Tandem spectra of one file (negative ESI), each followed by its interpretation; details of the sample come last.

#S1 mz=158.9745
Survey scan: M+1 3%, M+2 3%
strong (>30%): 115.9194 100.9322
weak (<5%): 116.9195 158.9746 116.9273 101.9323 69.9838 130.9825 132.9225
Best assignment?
Likely inorganic or metal-containing ion. Estimated probability 0.80. Elutes at 39.0 min. CE 21.5.

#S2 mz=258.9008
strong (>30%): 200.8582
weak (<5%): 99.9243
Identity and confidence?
Likely inorganic or metal-containing ion. A better scan would help confirm this. Estimated probability 0.78. Elutes at 39.0 min. CE 21.5.

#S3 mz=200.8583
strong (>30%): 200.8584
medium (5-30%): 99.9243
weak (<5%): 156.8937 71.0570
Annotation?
Likely inorganic or metal-containing ion. A better scan would help confirm this. Estimated probability 0.78. Elutes at 39.0 min. CE 21.5.

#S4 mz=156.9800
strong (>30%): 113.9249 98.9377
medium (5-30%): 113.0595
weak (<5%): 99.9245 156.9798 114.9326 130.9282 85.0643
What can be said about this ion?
Likely inorganic or metal-containing ion. Estimated probability 0.80. Elutes at 39.0 min. CE 21.5.

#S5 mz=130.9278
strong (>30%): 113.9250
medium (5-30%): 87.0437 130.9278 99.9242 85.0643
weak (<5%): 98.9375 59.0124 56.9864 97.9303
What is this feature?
Likely inorganic or metal-containing ion. Estimated probability 0.80. Elutes at 39.0 min. CE 21.5.

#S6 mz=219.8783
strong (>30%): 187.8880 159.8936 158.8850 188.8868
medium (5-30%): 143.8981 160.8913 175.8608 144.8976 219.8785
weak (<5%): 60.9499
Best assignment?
Likely inorganic or metal-containing ion. Estimated probability 0.80. Elutes at 39.0 min. CE 21.5.

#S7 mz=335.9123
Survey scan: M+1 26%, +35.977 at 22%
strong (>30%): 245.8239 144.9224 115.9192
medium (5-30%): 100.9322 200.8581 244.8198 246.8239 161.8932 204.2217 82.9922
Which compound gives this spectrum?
Likely inorganic or metal-containing ion. Estimated probability 0.80. Elutes at 39.0 min. CE 21.5.

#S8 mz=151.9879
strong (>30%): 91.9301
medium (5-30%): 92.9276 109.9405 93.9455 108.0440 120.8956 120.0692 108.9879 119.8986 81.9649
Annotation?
Likely inorganic or metal-containing ion. Estimated probability 0.80. Elutes at 39.0 min. CE 21.5.

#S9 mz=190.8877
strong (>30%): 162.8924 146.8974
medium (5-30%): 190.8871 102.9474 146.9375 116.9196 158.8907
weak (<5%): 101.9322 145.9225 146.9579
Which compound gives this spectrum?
Likely inorganic or metal-containing ion. Estimated probability 0.80. Elutes at 39.0 min. CE 21.5.

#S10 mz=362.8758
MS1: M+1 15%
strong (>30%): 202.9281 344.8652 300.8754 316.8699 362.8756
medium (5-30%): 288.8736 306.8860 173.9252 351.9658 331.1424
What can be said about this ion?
Likely inorganic or metal-containing ion. Estimated probability 0.80. Elutes at 39.0 min. CE 21.5.

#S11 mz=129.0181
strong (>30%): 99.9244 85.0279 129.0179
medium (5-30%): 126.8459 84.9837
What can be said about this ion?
Likely inorganic or metal-containing ion. Estimated probability 0.65. The spectrum may be mixed. Elutes at 39.0 min. CE 21.5.

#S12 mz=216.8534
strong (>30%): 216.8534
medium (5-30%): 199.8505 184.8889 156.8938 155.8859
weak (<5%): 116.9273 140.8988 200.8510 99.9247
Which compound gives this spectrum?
Likely inorganic or metal-containing ion. Estimated probability 0.80. Elutes at 39.0 min. CE 21.5.

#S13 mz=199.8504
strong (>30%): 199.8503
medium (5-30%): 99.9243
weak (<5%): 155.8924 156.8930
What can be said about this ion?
Likely inorganic or metal-containing ion. Estimated probability 0.80. Elutes at 39.1 min. CE 21.5.

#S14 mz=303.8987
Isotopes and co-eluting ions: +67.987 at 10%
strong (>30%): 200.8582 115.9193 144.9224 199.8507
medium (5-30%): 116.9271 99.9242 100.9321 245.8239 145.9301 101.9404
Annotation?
Likely inorganic or metal-containing ion. Estimated probability 0.80. Elutes at 39.1 min. CE 21.5.

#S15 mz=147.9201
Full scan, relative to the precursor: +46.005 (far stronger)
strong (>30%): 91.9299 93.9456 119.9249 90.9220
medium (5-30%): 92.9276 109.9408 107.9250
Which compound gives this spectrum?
Likely inorganic or metal-containing ion. Estimated probability 0.80. Elutes at 39.1 min. CE 21.5.

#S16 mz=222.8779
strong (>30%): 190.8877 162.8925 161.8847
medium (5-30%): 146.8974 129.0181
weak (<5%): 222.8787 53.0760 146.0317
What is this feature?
Likely inorganic or metal-containing ion. Estimated probability 0.80. Elutes at 39.1 min. CE 21.5.

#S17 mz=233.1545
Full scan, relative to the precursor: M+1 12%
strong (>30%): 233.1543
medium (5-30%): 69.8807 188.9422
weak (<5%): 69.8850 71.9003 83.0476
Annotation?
Likely inorganic or metal-containing ion. A better scan would help confirm this. Estimated probability 0.78. Elutes at 39.1 min. CE 21.5.

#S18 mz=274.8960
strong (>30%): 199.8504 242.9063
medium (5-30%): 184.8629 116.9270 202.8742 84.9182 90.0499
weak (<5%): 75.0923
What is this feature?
Likely inorganic or metal-containing ion. Estimated probability 0.80. Elutes at 39.1 min. CE 21.5.

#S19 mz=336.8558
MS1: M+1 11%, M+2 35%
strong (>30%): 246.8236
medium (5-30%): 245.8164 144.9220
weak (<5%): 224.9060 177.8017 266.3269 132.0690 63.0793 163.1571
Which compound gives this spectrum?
Likely inorganic or metal-containing ion. A better scan would help confirm this. Estimated probability 0.78. Elutes at 39.1 min. CE 21.5.

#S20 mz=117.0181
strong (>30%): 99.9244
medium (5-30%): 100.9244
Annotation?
Likely inorganic or metal-containing ion. A better scan would help confirm this. Estimated probability 0.78. The spectrum may be mixed. Elutes at 39.1 min. CE 21.5.

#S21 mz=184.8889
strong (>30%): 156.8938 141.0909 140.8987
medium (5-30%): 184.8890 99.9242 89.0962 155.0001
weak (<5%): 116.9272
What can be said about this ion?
Precursor loses CO to 156.8938, CO2 to 140.8987. Formula: undetermined. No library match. The spectrum may be mixed. Elutes at 39.1 min. CE 21.5.

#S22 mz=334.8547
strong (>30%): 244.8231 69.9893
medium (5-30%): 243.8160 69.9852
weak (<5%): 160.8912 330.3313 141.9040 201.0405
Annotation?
Likely inorganic or metal-containing ion. Estimated probability 0.80. Elutes at 39.1 min. CE 21.5.

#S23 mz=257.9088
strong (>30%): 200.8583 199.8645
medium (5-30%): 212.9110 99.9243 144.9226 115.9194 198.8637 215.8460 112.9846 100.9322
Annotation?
Likely inorganic or metal-containing ion. Estimated probability 0.80. Elutes at 39.1 min. CE 21.5.

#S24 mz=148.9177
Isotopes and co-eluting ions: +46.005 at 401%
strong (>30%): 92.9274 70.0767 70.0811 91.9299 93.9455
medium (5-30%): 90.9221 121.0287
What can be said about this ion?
Likely inorganic or metal-containing ion. Estimated probability 0.80. Elutes at 39.1 min. CE 21.5.

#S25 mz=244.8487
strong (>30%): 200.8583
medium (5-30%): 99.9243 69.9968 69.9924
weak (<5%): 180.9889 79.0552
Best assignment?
Likely inorganic or metal-containing ion. A better scan would help confirm this. Estimated probability 0.78. Elutes at 39.1 min. CE 21.5.

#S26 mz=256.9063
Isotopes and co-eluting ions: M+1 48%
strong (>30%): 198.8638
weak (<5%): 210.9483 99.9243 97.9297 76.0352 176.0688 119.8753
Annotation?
Likely inorganic or metal-containing ion. A better scan would help confirm this. Estimated probability 0.78. Elutes at 39.1 min. CE 21.5.

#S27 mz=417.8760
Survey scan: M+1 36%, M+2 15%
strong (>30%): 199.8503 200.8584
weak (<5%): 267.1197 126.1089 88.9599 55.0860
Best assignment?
Likely inorganic or metal-containing ion. Estimated probability 0.65. Elutes at 39.1 min. CE 21.5.

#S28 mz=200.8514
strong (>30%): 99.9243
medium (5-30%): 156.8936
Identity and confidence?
Likely inorganic or metal-containing ion. A better scan would help confirm this. Estimated probability 0.78. The spectrum may be mixed. Elutes at 39.1 min. CE 21.5.

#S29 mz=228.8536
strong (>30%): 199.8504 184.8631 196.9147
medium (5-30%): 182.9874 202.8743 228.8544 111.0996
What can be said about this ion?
Likely inorganic or metal-containing ion. Estimated probability 0.80. Elutes at 39.1 min. CE 21.5.

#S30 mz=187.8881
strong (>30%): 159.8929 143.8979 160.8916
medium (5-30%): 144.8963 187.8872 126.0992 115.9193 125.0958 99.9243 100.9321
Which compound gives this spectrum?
Likely inorganic or metal-containing ion. Estimated probability 0.80. Elutes at 39.1 min. CE 21.5.

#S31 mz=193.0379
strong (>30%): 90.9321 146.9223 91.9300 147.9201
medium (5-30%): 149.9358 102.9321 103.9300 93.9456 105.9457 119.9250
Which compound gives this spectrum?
Likely inorganic or metal-containing ion. Estimated probability 0.80. The spectrum may be mixed. Elutes at 39.1 min. CE 21.5.

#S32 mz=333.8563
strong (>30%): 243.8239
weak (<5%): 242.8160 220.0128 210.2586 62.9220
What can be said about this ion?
Likely inorganic or metal-containing ion. A better scan would help confirm this. Estimated probability 0.78. Elutes at 39.1 min. CE 21.5.

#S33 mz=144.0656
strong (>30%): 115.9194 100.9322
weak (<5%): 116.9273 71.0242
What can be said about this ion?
Likely inorganic or metal-containing ion. Estimated probability 0.80. Elutes at 39.1 min. CE 21.5.

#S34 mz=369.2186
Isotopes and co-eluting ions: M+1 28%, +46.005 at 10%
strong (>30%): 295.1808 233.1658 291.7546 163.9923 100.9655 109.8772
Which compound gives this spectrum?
Ion formula probably C22H29N2O3-. A better scan would help confirm this. Much of the strong signal is not assigned to this ion. Elutes at 39.1 min. CE 21.5.

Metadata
Organism or sample type: Solanum lycopersicum
MS platform: Thermo Q Exactive Plus Orbitrap
Preparation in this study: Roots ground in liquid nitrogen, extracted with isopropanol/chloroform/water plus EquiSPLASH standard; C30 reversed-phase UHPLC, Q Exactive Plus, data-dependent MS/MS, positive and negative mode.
Sample: extract: isopropanol/chloroform/methanol lipid extraction; method: C30 reversed phase, negative mode; material: roots; treatment: hypoxia (48 h waterlogging); strain: Moneymaker
Title: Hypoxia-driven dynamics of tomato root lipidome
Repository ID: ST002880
